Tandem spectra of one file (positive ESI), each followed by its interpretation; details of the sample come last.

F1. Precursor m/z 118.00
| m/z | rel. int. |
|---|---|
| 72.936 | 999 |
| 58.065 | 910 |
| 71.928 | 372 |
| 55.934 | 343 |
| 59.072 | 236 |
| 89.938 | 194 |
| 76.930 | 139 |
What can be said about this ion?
Likely inorganic or metal-containing ion. Retention time: 10.0 min.

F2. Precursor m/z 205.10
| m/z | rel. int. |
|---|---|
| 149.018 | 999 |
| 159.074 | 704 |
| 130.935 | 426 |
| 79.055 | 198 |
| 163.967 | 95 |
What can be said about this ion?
Likely inorganic or metal-containing ion. A better scan would help confirm this. Retention time: 10.0 min.

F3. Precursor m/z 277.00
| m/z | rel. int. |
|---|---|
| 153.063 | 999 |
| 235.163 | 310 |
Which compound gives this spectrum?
Likely inorganic or metal-containing ion. A better scan would help confirm this. Retention time: 10.0 min.

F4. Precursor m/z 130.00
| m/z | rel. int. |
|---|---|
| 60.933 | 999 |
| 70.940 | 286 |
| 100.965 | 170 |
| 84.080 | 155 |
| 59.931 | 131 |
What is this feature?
Likely inorganic or metal-containing ion. Retention time: 10.0 min.

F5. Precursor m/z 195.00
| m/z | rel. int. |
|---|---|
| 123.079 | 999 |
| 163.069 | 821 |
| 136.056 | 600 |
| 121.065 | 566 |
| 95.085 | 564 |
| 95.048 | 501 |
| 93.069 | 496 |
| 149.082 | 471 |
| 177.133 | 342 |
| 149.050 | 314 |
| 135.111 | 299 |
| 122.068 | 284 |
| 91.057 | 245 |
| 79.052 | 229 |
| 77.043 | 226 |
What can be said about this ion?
No annotation. Retention time: 10.0 min.

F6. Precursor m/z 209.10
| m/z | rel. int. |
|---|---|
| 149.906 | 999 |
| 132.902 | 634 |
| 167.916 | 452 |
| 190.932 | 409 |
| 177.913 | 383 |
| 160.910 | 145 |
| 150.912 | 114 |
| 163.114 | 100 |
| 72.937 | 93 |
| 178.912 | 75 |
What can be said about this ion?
Likely inorganic or metal-containing ion. Retention time: 10.1 min.

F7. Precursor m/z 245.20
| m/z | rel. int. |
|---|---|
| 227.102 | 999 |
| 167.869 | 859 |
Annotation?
Likely inorganic or metal-containing ion. A better scan would help confirm this. Retention time: 10.1 min.

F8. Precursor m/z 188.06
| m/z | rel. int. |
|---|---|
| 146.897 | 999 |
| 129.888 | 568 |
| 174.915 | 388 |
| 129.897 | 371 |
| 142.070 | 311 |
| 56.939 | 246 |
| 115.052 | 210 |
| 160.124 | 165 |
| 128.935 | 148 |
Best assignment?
Likely inorganic or metal-containing ion. Retention time: 10.1 min.

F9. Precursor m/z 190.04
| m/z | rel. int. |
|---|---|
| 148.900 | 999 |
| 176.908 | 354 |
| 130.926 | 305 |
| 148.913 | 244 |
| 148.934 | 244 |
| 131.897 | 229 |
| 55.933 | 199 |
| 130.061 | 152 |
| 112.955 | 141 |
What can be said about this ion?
Likely inorganic or metal-containing ion. A better scan would help confirm this. Retention time: 10.1 min.

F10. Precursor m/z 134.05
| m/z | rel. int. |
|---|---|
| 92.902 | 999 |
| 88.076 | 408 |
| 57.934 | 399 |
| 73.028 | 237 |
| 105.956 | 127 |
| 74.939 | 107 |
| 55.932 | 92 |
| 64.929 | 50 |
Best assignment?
Likely inorganic or metal-containing ion. A better scan would help confirm this. Retention time: 10.1 min.

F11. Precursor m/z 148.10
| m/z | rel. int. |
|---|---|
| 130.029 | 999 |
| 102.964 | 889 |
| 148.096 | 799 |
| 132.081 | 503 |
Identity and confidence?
Likely inorganic or metal-containing ion. A better scan would help confirm this. Retention time: 10.1 min.

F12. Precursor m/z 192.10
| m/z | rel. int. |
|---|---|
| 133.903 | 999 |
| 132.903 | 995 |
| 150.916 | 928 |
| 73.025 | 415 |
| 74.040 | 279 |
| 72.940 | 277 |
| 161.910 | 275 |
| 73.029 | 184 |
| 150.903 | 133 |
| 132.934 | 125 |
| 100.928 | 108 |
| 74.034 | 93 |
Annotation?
Likely inorganic or metal-containing ion. Retention time: 10.1 min.

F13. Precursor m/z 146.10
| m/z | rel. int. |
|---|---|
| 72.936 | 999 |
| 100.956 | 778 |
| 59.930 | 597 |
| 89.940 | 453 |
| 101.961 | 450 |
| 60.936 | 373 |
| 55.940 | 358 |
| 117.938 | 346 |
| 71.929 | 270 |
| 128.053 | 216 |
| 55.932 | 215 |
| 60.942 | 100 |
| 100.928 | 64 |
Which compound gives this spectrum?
Likely inorganic or metal-containing ion. Retention time: 10.1 min.

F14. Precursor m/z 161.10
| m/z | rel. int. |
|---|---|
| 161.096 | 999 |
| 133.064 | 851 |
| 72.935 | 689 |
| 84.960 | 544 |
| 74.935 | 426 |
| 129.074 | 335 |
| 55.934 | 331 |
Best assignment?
Likely inorganic or metal-containing ion. A better scan would help confirm this. Retention time: 10.1 min.

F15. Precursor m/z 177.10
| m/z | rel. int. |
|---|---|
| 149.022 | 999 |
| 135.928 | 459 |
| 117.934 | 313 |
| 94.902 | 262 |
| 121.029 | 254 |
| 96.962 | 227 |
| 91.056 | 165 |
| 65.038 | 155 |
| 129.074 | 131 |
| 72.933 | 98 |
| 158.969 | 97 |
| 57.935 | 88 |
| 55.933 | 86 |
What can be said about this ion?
Likely inorganic or metal-containing ion. A better scan would help confirm this. Retention time: 10.1 min.

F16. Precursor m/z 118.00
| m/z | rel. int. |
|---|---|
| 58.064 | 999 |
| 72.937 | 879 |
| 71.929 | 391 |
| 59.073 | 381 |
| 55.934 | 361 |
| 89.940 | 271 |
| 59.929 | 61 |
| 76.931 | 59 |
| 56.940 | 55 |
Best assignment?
Likely inorganic or metal-containing ion. Retention time: 10.1 min.

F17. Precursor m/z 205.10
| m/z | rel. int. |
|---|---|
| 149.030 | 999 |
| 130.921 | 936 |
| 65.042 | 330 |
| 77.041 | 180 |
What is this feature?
Likely inorganic or metal-containing ion. A better scan would help confirm this. Retention time: 10.1 min.

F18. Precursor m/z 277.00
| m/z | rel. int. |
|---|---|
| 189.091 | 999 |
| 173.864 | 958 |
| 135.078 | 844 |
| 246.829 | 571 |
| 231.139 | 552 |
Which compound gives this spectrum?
Likely inorganic or metal-containing ion. A better scan would help confirm this. Retention time: 10.1 min.

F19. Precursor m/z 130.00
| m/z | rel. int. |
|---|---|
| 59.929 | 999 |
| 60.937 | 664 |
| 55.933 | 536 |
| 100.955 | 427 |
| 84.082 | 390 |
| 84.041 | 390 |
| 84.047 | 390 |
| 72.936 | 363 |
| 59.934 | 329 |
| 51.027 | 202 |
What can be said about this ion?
Likely inorganic or metal-containing ion. Retention time: 10.1 min.

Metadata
Species: Mus musculus
Instrument: ABI Sciex 5600 TripleTOF
Study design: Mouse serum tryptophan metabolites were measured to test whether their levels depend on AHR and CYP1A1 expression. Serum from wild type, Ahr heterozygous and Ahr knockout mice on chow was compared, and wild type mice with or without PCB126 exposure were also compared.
Genotype: Ahr heterozygous (Ahr+/-)
Material: serum
Treatment: none (chow diet)
Run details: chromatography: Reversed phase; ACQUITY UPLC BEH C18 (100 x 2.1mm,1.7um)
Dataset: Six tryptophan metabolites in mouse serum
